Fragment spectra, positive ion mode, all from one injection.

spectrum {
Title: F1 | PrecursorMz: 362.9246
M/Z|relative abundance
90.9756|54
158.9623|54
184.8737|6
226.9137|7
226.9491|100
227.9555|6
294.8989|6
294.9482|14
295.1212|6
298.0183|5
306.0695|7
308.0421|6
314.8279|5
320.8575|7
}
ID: Likely inorganic or metal-containing ion. RT 14.5 min.

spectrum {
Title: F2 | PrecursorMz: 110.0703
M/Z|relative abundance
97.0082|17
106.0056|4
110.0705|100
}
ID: Tentative composition C5H8N3+. This scan alone may not settle the call. RT 14.6 min.

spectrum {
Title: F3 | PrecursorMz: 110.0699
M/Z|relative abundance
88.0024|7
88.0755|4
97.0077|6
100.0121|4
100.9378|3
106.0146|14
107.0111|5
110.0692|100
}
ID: Composition C5H8N3+; not identified further. This scan alone may not settle the call. RT 14.5 min.

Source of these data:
Species: Citrus sinensis
Mass spectrometer: maXis 4G
Preparation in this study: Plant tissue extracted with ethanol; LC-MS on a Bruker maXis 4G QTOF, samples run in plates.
Material: Roots
Hlb disease rating: 3
Genotype: rootstock: Cleopatra Mandarin
Strain: Temple
Project: UCR citrus Valencia Citron 2D leaf mapping
MassIVE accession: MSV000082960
